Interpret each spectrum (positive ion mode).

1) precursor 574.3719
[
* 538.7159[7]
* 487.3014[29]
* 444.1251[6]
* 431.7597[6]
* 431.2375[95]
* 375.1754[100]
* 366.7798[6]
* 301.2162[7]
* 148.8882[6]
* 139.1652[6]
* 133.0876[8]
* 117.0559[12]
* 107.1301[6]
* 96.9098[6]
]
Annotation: Small ions: 133.0876 C6H13O3+, 117.0559 C5H9O3+. Tentative formulas, best first: C33H53NO5P+ (58% of fragment height). RT = 23.2 min

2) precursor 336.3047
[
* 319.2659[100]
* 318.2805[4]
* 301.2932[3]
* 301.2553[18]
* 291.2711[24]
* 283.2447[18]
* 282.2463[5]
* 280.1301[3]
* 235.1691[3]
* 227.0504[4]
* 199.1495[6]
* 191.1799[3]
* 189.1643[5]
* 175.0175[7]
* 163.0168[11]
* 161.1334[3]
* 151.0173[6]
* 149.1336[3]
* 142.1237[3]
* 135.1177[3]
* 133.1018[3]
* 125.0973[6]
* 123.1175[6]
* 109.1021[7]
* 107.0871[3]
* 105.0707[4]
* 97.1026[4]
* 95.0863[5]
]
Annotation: Small ions: 125.0973 C8H13O+, 123.1175 C9H15+, 109.1021 C8H13+, 95.0863 C7H11+. RT = 23.4 min

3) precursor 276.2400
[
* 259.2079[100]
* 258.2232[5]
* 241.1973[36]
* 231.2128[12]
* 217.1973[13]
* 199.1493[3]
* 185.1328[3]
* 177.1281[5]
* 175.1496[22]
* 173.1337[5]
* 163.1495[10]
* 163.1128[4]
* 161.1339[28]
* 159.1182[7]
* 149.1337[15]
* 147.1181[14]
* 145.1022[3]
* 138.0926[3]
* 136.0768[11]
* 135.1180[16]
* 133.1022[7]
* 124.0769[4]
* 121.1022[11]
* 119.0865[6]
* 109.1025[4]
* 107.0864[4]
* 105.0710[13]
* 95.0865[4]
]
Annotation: Unassigned. RT = 23.4 min

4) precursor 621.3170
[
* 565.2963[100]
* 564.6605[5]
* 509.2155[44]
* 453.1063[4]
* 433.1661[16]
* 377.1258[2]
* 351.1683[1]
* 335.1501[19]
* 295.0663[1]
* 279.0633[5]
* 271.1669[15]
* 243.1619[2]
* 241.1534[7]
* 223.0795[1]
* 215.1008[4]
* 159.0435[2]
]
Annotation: Ion formula C33H51O7P2+; adduct and structure open. A better scan would help confirm this. Much of the strong signal is not assigned to this ion. RT = 23.5 min

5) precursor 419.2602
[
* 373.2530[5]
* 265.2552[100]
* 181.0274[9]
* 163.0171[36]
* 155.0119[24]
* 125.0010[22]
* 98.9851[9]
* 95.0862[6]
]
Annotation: Tentative formulas, best first: C21H40O6P+ (100% of fragment height); C26H36NaO3+ (100% of fragment height). Top candidate: [M+H]+ of C21H39O6P. Assuming C21H40O6P+: peaks explained: 373.2530 C20H38O4P+, 265.2552 C18H33O+, 181.0274 C5H10O5P+, 163.0171 C5H8O4P+, 155.0119 C3H8O5P+, 125.0010 C2H6O4P+, 98.9851 H4O4P+, 95.0862 C7H11+. RT = 23.7 min

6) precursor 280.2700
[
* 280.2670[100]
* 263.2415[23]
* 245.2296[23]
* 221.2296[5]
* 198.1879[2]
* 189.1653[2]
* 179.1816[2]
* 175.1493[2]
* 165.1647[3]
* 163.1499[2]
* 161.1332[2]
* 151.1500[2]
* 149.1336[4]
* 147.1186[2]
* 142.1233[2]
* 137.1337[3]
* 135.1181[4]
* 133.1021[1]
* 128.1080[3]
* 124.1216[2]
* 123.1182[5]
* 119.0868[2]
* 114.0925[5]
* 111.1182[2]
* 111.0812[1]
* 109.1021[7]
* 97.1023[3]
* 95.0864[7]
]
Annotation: No annotation. RT = 23.8 min

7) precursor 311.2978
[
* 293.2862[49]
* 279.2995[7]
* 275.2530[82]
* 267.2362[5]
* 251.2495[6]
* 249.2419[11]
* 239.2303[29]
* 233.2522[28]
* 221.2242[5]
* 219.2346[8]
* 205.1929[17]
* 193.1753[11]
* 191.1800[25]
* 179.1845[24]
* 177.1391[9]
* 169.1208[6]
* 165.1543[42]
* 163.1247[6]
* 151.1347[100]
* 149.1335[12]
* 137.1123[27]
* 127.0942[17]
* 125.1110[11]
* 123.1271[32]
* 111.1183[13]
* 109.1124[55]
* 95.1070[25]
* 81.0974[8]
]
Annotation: Tentative composition C20H39O2+. Much of the strong signal is not assigned to this ion. RT = 23.8 min

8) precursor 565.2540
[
* 509.1931[100]
* 453.1271[61] = C21H27O7P2+
* 399.4145[4]
* 397.0657[9]
* 377.0954[40] = C15H23O7P2+
* 335.1801[47] = C19H28O3P+
* 327.3415[9]
* 316.2151[4]
* 310.3119[25]
* 309.3286[6]
* 299.3102[11]
* 297.1317[6]
* 282.2817[27]
* 281.2982[6]
* 279.1171[88] = C15H20O3P+
* 271.2084[81] = C19H27O+
* 243.1773[9] = C17H23O+
* 241.0640[8] = C11H14O4P+
* 239.0482[6] = C11H12O4P+
* 223.0537[74] = C11H12O3P+
* 215.1453[58] = C15H19O+
* 213.1661[14] = C16H21+
* 193.0431[11]
* 187.1105[5]
* 179.0494[28] = C6H12O4P+
* 178.0424[6]
* 159.0821[14] = C11H11O+
* 120.9831[23]
]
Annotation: Tentative composition C29H43O7P2+. RT = 24.0 min

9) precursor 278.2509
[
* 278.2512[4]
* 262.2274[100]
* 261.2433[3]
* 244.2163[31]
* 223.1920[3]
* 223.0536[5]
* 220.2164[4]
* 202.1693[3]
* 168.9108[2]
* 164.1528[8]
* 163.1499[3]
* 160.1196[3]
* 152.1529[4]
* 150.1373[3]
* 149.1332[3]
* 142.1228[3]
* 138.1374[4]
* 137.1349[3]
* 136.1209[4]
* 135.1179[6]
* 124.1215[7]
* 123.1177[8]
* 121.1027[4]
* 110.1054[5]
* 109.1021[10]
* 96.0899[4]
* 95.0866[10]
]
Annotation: Tentative composition C18H32NO+. A better scan would help confirm this. RT = 24.1 min

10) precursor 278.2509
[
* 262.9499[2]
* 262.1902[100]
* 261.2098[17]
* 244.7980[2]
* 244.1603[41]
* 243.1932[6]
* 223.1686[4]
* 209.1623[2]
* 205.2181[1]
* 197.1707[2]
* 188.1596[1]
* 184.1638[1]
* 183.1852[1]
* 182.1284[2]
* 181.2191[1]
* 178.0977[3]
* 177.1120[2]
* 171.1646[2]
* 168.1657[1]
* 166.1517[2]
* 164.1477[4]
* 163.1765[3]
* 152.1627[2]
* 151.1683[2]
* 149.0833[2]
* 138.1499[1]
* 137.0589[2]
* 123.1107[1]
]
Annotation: Ion formula C18H32NO+; adduct and structure open. A better scan would help confirm this. Much of the strong signal is not assigned to this ion. RT = 24.1 min

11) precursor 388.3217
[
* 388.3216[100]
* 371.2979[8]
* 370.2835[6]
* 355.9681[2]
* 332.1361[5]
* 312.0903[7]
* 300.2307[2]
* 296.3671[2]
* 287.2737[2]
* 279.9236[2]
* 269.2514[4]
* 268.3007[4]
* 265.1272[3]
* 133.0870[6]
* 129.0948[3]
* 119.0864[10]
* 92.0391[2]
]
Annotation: Small ions: 133.0870 C6H13O3+, 119.0864 C9H11+. Possible markers: 133.0870 (polyethylene glycol unit). RT = 24.3 min

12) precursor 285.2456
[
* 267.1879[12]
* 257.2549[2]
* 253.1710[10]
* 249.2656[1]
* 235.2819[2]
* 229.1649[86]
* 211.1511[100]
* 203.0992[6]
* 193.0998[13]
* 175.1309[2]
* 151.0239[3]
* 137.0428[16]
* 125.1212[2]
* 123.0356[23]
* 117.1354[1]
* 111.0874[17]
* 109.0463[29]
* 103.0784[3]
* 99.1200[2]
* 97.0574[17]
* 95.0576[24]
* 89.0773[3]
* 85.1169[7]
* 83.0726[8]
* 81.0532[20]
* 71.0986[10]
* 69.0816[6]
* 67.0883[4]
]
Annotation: Ion formula C17H33O3+; adduct and structure open. A better scan would help confirm this. Much of the strong signal is not assigned to this ion. RT = 24.8 min

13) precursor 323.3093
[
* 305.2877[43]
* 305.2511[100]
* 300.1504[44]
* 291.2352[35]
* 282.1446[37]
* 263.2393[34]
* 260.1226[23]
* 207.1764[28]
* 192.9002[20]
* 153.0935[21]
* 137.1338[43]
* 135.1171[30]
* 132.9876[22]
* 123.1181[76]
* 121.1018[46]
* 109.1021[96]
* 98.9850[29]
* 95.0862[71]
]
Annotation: Small ions: 123.1181 C9H15+, 121.1018 C9H13+, 109.1021 C8H13+, 95.0862 C7H11+. RT = 24.8 min

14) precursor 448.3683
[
* 436.0886[2]
* 351.9895[2]
* 330.6739[2]
* 318.2363[3]
* 302.7845[2]
* 282.1795[2]
* 241.0661[3]
* 239.0619[4]
* 172.1915[2]
* 171.1394[100] = C10H19O2+
* 109.0419[4]
* 90.9459[2]
]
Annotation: Tentative composition C24H50NO6+. A better scan would help confirm this. RT = 25.0 min

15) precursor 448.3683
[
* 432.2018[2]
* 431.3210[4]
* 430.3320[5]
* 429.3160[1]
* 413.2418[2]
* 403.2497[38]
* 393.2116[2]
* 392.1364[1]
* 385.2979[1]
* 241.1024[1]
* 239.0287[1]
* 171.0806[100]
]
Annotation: Tentative composition C24H50NO6+. A better scan would help confirm this. RT = 25.0 min

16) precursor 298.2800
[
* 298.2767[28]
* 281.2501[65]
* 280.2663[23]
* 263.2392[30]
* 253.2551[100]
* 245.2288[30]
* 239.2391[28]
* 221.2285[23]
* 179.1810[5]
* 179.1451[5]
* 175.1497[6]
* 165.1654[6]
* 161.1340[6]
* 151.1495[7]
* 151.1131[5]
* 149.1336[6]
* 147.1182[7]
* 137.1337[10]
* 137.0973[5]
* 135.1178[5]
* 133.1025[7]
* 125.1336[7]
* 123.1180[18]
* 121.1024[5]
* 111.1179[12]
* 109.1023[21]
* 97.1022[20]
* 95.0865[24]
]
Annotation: Small ions: 97.1022 C7H13+, 95.0865 C7H11+. RT = 25.1 min

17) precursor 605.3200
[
* 588.4327[3]
* 587.3641[5]
* 569.3451[1]
* 549.2374[70]
* 547.4647[5]
* 493.1658[21]
* 437.1929[5]
* 411.3140[2]
* 399.2195[3]
* 353.1223[7]
* 343.1413[3]
* 336.0092[2]
* 335.1577[100]
* 319.1214[2]
* 297.0554[13]
* 281.1539[2]
* 280.0602[1]
* 279.0615[44]
* 277.1885[1]
* 271.1849[41]
* 243.2305[4]
* 241.1202[9]
* 223.0778[8] = C15H11O2+
* 215.0610[11] = C6H17O4P2+
* 213.1845[2]
* 205.0338[2]
* 193.0581[1]
* 159.0623[5]
]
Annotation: [M+H]+ of C33H50O6P2, probably Bis (2,4-di-tert-butylphenyl) pentaerythritol diphosphite, CC(C)(C)c1ccc(OP2OCC3(CO2)COP(Oc2ccc(C(C)(C)C)cc2C(C)(C)C)OC3)c(C(C)(C)C)c1. Class: Benzene and substituted derivatives. A better scan would help confirm this. RT = 25.5 min.
Candidates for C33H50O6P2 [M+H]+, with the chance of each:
Bis (2,4-di-tert-butylphenyl) pentaerythritol diphosphite, CC(C)(C)c1ccc(OP2OCC3(CO2)COP(Oc2ccc(C(C)(C)C)cc2C(C)(C)C)OC3)c(C(C)(C)C)c1, p=0.73
not listed, p=0.27

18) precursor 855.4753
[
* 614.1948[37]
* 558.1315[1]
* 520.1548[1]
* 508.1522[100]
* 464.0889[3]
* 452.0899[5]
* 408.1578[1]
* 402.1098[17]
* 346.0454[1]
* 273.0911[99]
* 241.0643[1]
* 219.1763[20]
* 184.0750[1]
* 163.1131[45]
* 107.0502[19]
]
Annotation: Small ions: 163.1131 C11H15O+, 107.0502 C7H7O+. RT = 25.7 min

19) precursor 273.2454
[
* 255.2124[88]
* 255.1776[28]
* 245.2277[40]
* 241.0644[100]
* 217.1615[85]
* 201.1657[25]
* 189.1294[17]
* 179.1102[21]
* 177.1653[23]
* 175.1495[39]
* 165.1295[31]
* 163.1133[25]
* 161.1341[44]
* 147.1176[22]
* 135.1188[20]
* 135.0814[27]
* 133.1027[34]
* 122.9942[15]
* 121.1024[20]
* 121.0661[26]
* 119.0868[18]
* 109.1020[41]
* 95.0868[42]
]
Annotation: Unassigned. RT = 25.8 min

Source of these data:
Organism: Mus musculus
Acquired on: LTQ Orbitrap Velos
Study design: Lipidomics of mouse dendritic cells infected with wild-type West Nile virus (NY strain), compared with mock-inoculated and untreated cells. Cells were sampled over a time course from 0 to 24 hours with two biological replicates per condition.
Preparation in this study: Lipid extraction from about 2x10^5 dendritic cells; LC-MS in positive ion mode on an LTQ Orbitrap Velos.
Material: dendritic cells
Time: 12 h
Treatment: mock inoculum
Method: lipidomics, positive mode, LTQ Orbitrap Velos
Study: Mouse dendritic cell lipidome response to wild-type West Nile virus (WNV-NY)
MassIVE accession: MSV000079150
